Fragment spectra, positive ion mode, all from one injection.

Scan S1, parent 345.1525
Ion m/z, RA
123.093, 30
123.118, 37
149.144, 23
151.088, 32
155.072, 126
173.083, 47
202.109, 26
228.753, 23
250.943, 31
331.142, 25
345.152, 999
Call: Tentative composition C16H25O8+. A better scan would help confirm this. Estimated probability 0.76. Retention time: 3.3 min.
Assigned peaks: 345.152 C16H25O8+ (precursor); 331.142 C15H23O8+ (loss of CH2); 173.083 C8H13O4+; 155.072 C8H11O3+; 123.118 C9H15+

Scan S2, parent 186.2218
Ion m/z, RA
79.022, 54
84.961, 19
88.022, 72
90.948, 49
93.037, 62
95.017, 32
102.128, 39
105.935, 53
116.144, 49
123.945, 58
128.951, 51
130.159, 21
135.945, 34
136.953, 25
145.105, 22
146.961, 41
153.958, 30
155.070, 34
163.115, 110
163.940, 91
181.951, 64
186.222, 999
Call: Tentative composition C12H28N+. The call may need more than this one scan. Retention time: 3.4 min.

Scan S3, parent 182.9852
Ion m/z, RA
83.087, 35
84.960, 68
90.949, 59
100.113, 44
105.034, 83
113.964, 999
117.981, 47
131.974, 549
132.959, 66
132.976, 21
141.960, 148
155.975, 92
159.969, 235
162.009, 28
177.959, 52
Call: Likely inorganic or metal-containing ion. Estimated probability 0.80. Retention time: 3.4 min.

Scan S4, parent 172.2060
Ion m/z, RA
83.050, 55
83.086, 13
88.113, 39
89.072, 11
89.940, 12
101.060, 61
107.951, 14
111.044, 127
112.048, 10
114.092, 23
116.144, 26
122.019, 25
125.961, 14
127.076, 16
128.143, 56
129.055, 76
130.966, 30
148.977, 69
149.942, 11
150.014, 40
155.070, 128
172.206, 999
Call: Tentative composition C11H26N+. The call may need more than this one scan. Retention time: 3.3 min.

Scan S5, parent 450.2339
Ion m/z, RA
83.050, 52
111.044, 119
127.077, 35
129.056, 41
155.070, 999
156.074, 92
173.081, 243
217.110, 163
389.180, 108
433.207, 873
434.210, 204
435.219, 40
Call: Likely 1,4,7,14,17,20-hexaoxacyclohexacosane-8,13,21,26-tetrone, O=C1CCCCC(=O)OCCOCCOC(=O)CCCCC(=O)OCCOCCO1 (C20H32O10, [M+NH4]+). Class: Carboxylic acids and derivatives. Estimated probability 0.74. Retention time: 3.3 min.
Assigned peaks: 433.207 C20H33O10+ (loss of NH3); 389.180 C18H29O9+ (loss of C2H7NO); 173.081 C8H13O4+; 155.070 C8H11O3+; 129.056 C6H9O3+; 111.044 C6H7O2+; 83.050 C5H7O+
Possible structures for C20H32O10 [M+NH4]+ (probability): 1,4,7,14,17,20-hexaoxacyclohexacosane-8,13,21,26-tetrone, O=C1CCCCC(=O)OCCOCCOC(=O)CCCCC(=O)OCCOCCO1 0.74; none of these 0.26

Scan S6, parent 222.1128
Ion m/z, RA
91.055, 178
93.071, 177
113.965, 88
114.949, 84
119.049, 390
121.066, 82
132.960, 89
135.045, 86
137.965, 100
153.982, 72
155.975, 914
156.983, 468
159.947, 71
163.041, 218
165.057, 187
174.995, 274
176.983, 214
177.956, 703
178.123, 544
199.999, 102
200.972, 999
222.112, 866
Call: The ion is C12H16NO3+. Much of the strong signal is not assigned to this ion. Retention time: 3.3 min.

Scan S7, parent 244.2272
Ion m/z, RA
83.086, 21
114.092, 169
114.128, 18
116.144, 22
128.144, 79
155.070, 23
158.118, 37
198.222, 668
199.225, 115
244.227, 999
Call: Likely formula C14H29NO2 ([M+H]+, ion C14H30NO2+). Class: Carboxylic acids and derivatives. A better scan would help confirm this. Estimated probability 0.91. Retention time: 3.4 min.
Assigned peaks: 244.227 C14H30NO2+ (precursor); 198.222 C13H28N+ (loss of CH2O2); 158.118 C8H16NO2+ (loss of C6H14); 128.144 C8H18N+; 114.092 C6H12NO+

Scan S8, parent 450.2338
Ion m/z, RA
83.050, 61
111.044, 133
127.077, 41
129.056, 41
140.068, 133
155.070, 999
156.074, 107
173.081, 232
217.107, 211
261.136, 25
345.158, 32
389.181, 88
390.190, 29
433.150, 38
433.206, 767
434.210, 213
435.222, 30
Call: Likely 1,4,7,14,17,20-hexaoxacyclohexacosane-8,13,21,26-tetrone, O=C1CCCCC(=O)OCCOCCOC(=O)CCCCC(=O)OCCOCCO1 (C20H32O10, [M+NH4]+). Class: Carboxylic acids and derivatives. Estimated probability 0.74. Retention time: 3.4 min.
Assigned peaks: 433.206 C20H33O10+ (loss of NH3); 389.181 C18H29O9+ (loss of C2H7NO); 217.107 C10H17O5+; 173.081 C8H13O4+; 155.070 C8H11O3+; 129.056 C6H9O3+; 127.077 C7H11O2+; 111.044 C6H7O2+; 83.050 C5H7O+
Possible structures for C20H32O10 [M+NH4]+ (probability): 1,4,7,14,17,20-hexaoxacyclohexacosane-8,13,21,26-tetrone, O=C1CCCCC(=O)OCCOCCOC(=O)CCCCC(=O)OCCOCCO1 0.74; none of these 0.26

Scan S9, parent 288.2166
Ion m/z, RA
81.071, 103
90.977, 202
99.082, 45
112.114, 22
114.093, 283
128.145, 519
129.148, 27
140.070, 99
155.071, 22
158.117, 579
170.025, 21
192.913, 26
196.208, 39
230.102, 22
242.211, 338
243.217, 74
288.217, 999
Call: The ion is C15H30NO4+. Class: Carboxylic acids and derivatives. A better scan would help confirm this. Estimated probability 0.96. Retention time: 3.4 min.
Assigned peaks: 288.217 C15H30NO4+ (precursor); 242.211 C14H28NO2+ (loss of CH2O2); 196.208 C13H26N+ (loss of C2H4O4); 158.117 C8H16NO2+; 140.070 C7H10NO2+; 128.145 C8H18N+; 114.093 C6H12NO+; 99.082 C6H11O+; 81.071 C6H9+

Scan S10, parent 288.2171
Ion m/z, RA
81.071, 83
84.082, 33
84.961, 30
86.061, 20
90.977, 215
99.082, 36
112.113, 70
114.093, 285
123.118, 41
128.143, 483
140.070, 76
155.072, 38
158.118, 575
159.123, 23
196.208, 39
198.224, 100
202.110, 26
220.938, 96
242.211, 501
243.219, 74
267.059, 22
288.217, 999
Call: The ion is C15H30NO4+. A better scan would help confirm this. Estimated probability 0.97. Retention time: 3.3 min.
Assigned peaks: 288.217 C15H30NO4+ (precursor); 242.211 C14H28NO2+ (loss of CH2O2); 202.110 C9H16NO4+ (loss of C6H14); 198.224 C13H28N+ (loss of C2H2O4); 196.208 C13H26N+ (loss of C2H4O4); 158.118 C8H16NO2+; 155.072 C8H11O3+; 140.070 C7H10NO2+; 128.143 C8H18N+; 123.118 C9H15+; 114.093 C6H12NO+; 112.113 C7H14N+; 99.082 C6H11O+; 84.082 C5H10N+; 81.071 C6H9+

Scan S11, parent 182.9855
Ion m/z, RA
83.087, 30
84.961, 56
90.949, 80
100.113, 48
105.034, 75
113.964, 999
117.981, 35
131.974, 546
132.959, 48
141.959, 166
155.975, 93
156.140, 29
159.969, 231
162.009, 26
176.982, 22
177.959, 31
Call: Likely inorganic or metal-containing ion. Estimated probability 0.80. Retention time: 3.3 min.

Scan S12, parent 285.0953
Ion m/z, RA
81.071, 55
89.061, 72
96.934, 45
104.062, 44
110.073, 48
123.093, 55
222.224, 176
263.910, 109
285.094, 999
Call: Tentative composition C11H18NaO7+. Another ion of the same compound would help confirm this. Retention time: 3.5 min.

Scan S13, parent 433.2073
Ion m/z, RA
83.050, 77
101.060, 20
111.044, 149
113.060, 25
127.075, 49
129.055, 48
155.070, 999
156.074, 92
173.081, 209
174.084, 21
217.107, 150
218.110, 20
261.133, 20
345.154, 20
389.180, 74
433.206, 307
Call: [M+H]+ of C20H32O10; best candidate, uncertain: 1,4,7,14,17,20-hexaoxacyclohexacosane-8,13,21,26-tetrone, O=C1CCCCC(=O)OCCOCCOC(=O)CCCCC(=O)OCCOCCO1. Estimated probability 0.67. Retention time: 3.4 min.
Assigned peaks: 433.206 C20H33O10+ (precursor); 389.180 C18H29O9+ (loss of C2H4O); 217.107 C10H17O5+; 173.081 C8H13O4+; 155.070 C8H11O3+; 129.055 C6H9O3+; 127.075 C7H11O2+; 111.044 C6H7O2+; 83.050 C5H7O+
Possible structures for C20H32O10 [M+H]+ (probability): 1,4,7,14,17,20-hexaoxacyclohexacosane-8,13,21,26-tetrone, O=C1CCCCC(=O)OCCOCCOC(=O)CCCCC(=O)OCCOCCO1 0.67; none of these 0.33

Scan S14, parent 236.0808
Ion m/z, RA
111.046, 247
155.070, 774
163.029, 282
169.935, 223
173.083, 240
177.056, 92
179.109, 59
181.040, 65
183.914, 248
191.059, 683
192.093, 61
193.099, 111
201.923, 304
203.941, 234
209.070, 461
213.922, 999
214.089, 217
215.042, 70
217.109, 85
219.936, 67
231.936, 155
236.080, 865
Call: Neutral losses: HCN to 209.070, CH3NO to 191.059. No formula scored well. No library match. Retention time: 3.3 min.

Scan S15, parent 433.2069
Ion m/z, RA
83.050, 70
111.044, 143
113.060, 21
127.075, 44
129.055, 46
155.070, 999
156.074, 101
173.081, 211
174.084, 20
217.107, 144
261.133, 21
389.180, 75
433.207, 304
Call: [M+H]+ of C20H32O10; best candidate, uncertain: 1,4,7,14,17,20-hexaoxacyclohexacosane-8,13,21,26-tetrone, O=C1CCCCC(=O)OCCOCCOC(=O)CCCCC(=O)OCCOCCO1. Class: Carboxylic acids and derivatives. Estimated probability 0.67. Retention time: 3.3 min.
Assigned peaks: 433.207 C20H33O10+ (precursor); 389.180 C18H29O9+ (loss of C2H4O); 217.107 C10H17O5+; 173.081 C8H13O4+; 155.070 C8H11O3+; 129.055 C6H9O3+; 127.075 C7H11O2+; 111.044 C6H7O2+; 83.050 C5H7O+
Possible structures for C20H32O10 [M+H]+ (probability): 1,4,7,14,17,20-hexaoxacyclohexacosane-8,13,21,26-tetrone, O=C1CCCCC(=O)OCCOCCOC(=O)CCCCC(=O)OCCOCCO1 0.67; none of these 0.33

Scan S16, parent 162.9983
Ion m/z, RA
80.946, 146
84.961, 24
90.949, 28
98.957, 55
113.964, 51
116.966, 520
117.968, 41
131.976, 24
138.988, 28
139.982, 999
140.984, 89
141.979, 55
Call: Likely inorganic or metal-containing ion. Estimated probability 0.80. Retention time: 3.3 min.

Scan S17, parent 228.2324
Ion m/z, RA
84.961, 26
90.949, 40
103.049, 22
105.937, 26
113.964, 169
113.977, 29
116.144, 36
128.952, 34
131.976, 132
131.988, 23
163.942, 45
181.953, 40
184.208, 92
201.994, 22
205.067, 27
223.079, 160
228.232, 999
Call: Tentative composition C14H30NO+. A better scan would help confirm this. Retention time: 3.4 min.

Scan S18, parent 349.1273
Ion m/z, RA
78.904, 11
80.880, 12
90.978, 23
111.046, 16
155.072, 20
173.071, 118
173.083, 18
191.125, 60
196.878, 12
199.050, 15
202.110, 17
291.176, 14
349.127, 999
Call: No formula scored well. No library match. Retention time: 3.3 min.

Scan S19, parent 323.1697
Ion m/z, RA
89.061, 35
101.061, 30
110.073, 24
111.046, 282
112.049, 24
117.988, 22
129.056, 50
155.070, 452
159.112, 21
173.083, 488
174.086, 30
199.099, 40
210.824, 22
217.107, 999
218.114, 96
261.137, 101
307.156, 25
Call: Likely bis[2-(2-hydroxyethoxy)ethyl] hexanedioate, O=C(CCCCC(=O)OCCOCCO)OCCOCCO (C14H26O8, [M+H]+). Class: Fatty Acyls. Estimated probability 0.74. Retention time: 3.4 min.
Assigned peaks: 261.137 C12H21O6+ (*CCOC(=O)CCCCC(=O)OCCOCCO); 217.107 C10H17O5+ (*C(=O)CCCCC(=O)OCCOCCO); 173.083 C8H13O4+; 155.070 C8H11O3+; 129.056 C6H9O3+; 111.046 C6H7O2+
Possible structures for C14H26O8 [M+H]+ (probability): bis[2-(2-hydroxyethoxy)ethyl] hexanedioate, O=C(CCCCC(=O)OCCOCCO)OCCOCCO 0.74; none of these 0.26

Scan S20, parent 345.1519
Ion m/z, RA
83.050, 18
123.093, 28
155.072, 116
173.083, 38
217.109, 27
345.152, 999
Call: By mass alone: 123.093 C7H11N2+. Ranked ion formulas (unconfirmed): C12H21N6O6+, score 0.11. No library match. Retention time: 3.4 min.

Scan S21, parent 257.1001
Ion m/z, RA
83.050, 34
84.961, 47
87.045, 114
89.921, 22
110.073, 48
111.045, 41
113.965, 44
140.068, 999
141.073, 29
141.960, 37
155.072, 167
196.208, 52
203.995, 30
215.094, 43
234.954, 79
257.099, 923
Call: The ion is C10H18NaO6+. Another ion of the same compound would help confirm this. Retention time: 3.4 min.

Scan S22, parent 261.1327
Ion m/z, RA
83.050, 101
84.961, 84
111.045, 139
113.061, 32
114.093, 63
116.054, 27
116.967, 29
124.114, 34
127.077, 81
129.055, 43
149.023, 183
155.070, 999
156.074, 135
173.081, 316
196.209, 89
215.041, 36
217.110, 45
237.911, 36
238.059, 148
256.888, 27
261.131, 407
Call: Probably not a sample metabolite as such: magnesium adduct ion, MgC12H19N3O2+. Estimated probability 0.65. Retention time: 3.4 min.

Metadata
Organism or sample type: Homo sapiens
MS platform: Q Exactive
Preparation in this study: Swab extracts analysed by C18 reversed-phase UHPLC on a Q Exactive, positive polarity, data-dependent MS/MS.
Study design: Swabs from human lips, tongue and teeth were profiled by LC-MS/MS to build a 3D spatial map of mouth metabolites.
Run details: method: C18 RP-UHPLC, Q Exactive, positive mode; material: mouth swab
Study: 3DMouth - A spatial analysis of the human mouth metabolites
